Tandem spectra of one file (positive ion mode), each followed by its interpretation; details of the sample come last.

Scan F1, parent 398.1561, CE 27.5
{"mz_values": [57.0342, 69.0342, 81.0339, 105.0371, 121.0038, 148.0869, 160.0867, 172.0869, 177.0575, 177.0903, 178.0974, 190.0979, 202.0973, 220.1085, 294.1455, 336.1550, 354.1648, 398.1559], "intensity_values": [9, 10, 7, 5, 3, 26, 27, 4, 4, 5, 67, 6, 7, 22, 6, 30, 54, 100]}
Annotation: Small ions: 160.0867 C9H10N3+, 148.0869 C8H10N3+, 81.0339 C5H5O+. No confident formula. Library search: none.

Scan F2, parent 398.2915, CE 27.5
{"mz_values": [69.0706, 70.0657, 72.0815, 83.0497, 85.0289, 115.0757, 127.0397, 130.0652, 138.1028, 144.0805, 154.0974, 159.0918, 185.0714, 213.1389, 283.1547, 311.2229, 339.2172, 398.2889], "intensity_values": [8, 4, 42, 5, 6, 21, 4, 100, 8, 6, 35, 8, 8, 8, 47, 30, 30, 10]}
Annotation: Small ions: 154.0974 C7H12N3O+, 130.0652 C9H8N+, 72.0815 C4H10N+. Possible markers: 130.0652 (indole methylene). No confident formula. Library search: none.

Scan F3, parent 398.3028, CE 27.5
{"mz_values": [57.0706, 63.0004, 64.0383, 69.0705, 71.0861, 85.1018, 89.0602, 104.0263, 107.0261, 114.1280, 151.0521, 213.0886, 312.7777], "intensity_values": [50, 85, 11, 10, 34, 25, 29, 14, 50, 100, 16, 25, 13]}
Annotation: Small ions: 114.1280 C7H16N+, 89.0602 C4H9O2+, 71.0861 C5H11+. Possible markers: 89.0602 (polyethylene glycol unit). No confident formula. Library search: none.

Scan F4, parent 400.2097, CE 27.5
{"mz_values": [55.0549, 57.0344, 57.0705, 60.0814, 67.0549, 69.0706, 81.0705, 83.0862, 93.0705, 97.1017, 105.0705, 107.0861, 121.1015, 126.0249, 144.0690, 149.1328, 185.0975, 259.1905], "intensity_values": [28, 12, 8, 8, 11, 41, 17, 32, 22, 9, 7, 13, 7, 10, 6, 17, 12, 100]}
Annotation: Neutral losses: C2H8NO4P to 259.1905. Small ions: 93.0705 C7H9+, 83.0862 C6H11+, 81.0705 C6H9+. No confident formula. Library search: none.

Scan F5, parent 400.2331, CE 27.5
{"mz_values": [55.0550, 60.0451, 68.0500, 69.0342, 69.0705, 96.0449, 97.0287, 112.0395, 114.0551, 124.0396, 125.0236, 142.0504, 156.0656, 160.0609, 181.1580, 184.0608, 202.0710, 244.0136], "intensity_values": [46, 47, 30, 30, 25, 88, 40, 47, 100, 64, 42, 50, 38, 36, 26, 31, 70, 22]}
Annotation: Tentative composition C20H34NO7+. Confidence 0.58.

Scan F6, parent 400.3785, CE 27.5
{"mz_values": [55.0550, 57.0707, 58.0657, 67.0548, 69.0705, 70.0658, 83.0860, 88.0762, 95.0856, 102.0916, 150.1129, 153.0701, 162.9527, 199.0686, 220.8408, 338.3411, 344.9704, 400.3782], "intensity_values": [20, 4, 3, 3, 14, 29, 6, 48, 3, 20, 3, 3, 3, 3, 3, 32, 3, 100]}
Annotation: C24H50NO3+; most likely C24H49NO3 as [M+H]+. No structure assigned. Confidence 0.72.
Chance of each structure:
CCCCCCCCC=CCCCCCCCCN(CCO)CCOCCO as [M+H]+ (34%)
tris(2-hydroxyethyl)-[(Z)-octadec-9-enyl]azanium, CCCCCCCCC=CCCCCCCCC[N+](CCO)(CCO)CCO as [M]+ (4%)
none of these (62%)

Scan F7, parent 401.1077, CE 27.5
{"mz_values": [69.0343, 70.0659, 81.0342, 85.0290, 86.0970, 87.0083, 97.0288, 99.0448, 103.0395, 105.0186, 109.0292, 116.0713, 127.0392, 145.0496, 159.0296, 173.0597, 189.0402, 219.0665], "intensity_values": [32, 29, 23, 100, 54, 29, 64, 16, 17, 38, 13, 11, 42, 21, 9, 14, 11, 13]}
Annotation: Small ions: 97.0288 C5H5O2+, 86.0970 C5H12N+, 85.0290 C4H5O2+. Possible markers: 86.0970 (leucine or isoleucine immonium). No confident formula. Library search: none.

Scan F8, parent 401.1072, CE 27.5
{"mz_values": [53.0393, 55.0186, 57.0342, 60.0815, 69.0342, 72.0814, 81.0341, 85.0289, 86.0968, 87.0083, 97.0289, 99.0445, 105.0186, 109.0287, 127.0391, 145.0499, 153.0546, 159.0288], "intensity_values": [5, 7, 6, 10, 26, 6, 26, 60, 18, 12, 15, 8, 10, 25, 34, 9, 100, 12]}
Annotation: Small ions: 153.0546 C8H9O3+, 127.0391 C6H7O3+, 85.0289 C4H5O2+. Possible markers: 85.0289 (the acylcarnitine marker). No confident formula. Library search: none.

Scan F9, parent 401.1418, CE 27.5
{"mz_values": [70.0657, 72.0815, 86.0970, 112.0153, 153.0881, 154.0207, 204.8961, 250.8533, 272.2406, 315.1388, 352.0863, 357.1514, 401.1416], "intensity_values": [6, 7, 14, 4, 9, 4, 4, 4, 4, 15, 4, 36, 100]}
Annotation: Small ions: 86.0970 C5H12N+, 70.0657 C4H8N+. Possible markers: 86.0970 (leucine or isoleucine immonium), 70.0657 (proline immonium). No confident formula. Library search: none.

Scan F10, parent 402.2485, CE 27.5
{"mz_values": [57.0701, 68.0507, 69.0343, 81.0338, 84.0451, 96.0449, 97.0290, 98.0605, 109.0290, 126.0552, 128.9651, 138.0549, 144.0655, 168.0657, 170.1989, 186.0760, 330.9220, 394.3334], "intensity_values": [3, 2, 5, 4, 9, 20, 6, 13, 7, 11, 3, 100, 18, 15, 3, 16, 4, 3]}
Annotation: C20H36NO7+; most likely C20H35NO7 as [M+H]+. No structure assigned. Class: Organooxygen compounds. Confidence 0.79.

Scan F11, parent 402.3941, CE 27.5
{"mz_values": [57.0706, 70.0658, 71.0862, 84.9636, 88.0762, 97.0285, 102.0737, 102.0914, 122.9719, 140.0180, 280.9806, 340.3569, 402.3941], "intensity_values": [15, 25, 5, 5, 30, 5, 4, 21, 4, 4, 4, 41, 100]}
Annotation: Peaks explained: 88.0762 C4H10NO+, 70.0658 C4H8N+. Ion formula C24H52NO3+; adduct and structure open. Confidence 1.00.

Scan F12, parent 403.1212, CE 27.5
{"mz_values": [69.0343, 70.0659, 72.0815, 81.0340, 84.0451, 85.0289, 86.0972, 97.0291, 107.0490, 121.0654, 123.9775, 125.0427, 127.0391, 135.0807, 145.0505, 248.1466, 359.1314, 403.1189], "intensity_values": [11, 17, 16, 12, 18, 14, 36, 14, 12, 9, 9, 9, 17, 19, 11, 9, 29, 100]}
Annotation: Neutral losses: CO2 to 359.1314. Small ions: 135.0807 C9H11O+, 127.0391 C6H7O3+, 84.0451 C4H6NO+. Possible markers: 84.0451 (glutamate or glutamine fragment). No confident formula. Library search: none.

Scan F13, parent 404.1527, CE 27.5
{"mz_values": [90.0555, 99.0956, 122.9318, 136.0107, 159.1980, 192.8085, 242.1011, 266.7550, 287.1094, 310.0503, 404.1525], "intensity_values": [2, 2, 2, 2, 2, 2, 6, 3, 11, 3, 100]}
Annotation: Neutral losses: C6H10O5 to 242.1011. Small ions: 90.0555 C3H8NO2+. No confident formula. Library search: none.

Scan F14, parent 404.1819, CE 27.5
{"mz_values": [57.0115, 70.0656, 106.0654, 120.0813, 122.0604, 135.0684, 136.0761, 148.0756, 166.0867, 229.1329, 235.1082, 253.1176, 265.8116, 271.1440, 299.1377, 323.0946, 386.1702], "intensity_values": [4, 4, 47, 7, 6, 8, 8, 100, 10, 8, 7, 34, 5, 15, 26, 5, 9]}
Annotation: Tentative composition C20H26N3O6+. Confidence 0.66.

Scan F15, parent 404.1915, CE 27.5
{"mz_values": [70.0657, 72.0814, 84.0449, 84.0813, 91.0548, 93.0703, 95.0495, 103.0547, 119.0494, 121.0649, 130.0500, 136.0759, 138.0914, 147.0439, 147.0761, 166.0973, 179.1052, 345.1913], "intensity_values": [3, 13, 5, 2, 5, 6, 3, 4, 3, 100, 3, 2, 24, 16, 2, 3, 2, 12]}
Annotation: Small ions: 138.0914 C8H12NO+, 121.0649 C8H9O+, 72.0814 C4H10N+. Formula candidates: C18H30NO9+ (89% of fragment height). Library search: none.

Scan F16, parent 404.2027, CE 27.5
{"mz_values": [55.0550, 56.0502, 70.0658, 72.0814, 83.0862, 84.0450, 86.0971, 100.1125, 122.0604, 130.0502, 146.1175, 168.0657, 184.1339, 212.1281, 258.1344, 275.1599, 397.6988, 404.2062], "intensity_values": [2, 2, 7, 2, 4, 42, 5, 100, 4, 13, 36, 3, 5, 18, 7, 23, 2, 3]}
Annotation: Neutral losses: C5H7NO3 to 275.1599. Formula candidates: C17H30N3O8+ (87% of fragment height). If right, neutral C17H29N3O8, [M+H]+. Under C17H30N3O8+: fragments: 275.1599 C12H23N2O5+, 212.1281 C11H18NO3+, 146.1175 C7H16NO2+, 130.0502 C5H8NO3+, 100.1125 C6H14N+, 84.0450 C4H6NO+. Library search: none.

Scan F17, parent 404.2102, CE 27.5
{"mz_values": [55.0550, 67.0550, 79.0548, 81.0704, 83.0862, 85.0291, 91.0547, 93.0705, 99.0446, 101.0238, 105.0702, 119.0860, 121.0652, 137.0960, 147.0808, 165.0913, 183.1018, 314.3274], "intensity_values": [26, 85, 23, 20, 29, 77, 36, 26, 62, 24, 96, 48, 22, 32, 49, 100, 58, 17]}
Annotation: Small ions: 165.0913 C10H13O2+, 105.0702 C8H9+, 85.0291 C4H5O2+. No confident formula. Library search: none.

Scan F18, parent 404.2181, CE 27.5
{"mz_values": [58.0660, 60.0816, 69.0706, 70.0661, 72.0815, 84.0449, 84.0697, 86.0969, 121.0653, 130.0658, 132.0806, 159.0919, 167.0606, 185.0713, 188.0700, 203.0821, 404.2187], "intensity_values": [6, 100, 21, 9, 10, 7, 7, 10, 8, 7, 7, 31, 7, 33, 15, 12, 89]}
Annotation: Small ions: 159.0919 C10H11N2+, 121.0653 C8H9O+, 86.0969 C5H12N+. Possible markers: 159.0919 (tryptophan immonium). No confident formula. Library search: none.

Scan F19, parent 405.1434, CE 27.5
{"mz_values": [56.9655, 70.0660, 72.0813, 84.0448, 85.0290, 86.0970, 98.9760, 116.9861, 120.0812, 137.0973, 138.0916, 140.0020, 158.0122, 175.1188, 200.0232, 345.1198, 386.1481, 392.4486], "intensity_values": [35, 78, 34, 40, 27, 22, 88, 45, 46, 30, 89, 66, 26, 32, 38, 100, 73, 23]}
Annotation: Small ions: 138.0916 C8H12NO+, 120.0812 C8H10N+, 84.0448 C4H6NO+. Possible markers: 120.0812 (phenylalanine immonium), 84.0448 (glutamate or glutamine fragment). No confident formula. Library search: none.

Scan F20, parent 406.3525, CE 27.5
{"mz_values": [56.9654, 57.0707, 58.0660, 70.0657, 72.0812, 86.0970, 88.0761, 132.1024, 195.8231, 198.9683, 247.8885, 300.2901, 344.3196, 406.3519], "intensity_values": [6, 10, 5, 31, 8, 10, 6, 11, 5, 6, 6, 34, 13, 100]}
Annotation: [M+H]+ of C22H47NO5; a weak lead is CCCCCCCCCCCCN(CCOCCO)CCOCCOCCO or something close to it. Confidence 0.64.
Chance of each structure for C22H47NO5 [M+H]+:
CCCCCCCCCCCCN(CCOCCO)CCOCCOCCO (64%)
CCCCCCCCCCCCN(CCO)CCOCCOCCOCCO (3%)
none of these (33%)

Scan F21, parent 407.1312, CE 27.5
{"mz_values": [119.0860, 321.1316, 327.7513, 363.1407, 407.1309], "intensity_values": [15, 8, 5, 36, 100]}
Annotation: Neutral losses: C3H2O3 to 321.1316. Ion formula C18H24NaO9+; adduct and structure open.

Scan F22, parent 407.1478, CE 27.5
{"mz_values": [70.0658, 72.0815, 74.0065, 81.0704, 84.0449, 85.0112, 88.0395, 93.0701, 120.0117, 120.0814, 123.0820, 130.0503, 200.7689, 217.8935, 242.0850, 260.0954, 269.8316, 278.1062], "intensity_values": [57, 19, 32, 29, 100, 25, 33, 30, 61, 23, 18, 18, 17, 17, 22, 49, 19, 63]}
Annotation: Neutral losses: C5H7NO3 to 278.1062. Small ions: 93.0701 C7H9+, 88.0395 C3H6NO2+, 84.0449 C4H6NO+. Possible markers: 84.0449 (glutamate or glutamine fragment). Formula candidates: C16H27N2O8S+ (73% of fragment height). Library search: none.

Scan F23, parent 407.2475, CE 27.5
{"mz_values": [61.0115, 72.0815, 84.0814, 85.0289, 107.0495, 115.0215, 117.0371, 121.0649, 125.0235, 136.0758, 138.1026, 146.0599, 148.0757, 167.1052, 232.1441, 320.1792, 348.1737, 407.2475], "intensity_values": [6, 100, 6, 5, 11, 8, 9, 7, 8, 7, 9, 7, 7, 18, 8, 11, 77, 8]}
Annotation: Neutral losses: C3H9N to 348.1737. Small ions: 138.1026 C7H12N3+, 107.0495 C7H7O+, 72.0815 C4H10N+. Formula candidates: C21H35N4O2S+ (88% of fragment height). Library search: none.

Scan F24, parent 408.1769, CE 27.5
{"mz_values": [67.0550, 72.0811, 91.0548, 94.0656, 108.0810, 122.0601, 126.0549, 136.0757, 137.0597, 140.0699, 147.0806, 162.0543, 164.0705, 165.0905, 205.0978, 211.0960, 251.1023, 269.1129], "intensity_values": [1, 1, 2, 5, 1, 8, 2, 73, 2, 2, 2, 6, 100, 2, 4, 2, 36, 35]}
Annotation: Assigned ions: 269.1129 C12H17N2O5+, 251.1023 C12H15N2O4+, 164.0705 C9H10NO2+, 162.0543 C9H8NO2+, 136.0757 C8H10NO+, 122.0601 C7H8NO+. Tentative composition C19H26N3O7+. Confidence 0.51.

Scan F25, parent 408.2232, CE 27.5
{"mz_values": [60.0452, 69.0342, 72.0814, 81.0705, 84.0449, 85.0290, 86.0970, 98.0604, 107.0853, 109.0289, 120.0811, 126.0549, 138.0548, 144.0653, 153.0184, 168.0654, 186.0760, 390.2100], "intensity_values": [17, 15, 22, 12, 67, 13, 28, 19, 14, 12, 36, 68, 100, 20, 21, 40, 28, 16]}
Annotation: C18H34NO9+; most likely C18H33NO9 as [M+H]+. No structure assigned. Confidence 0.79.
Chance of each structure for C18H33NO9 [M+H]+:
COC1OC(CO)C(O)C(OC2OC(C)(C)C(O)C(C)C2(C)O)C1NC(C)=O (6%)
CC(=O)NC1C(OC(C)(C)CCOC(C)(C)CC(=O)O)OC(CO)C(O)C1O (4%)
none of these (90%)

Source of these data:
Study organism: Physcomitrium patens
Acquired on: Q Exactive
Dataset: Reference metabolome of Physcomitrium patens, several tissues, redundant spectra removed
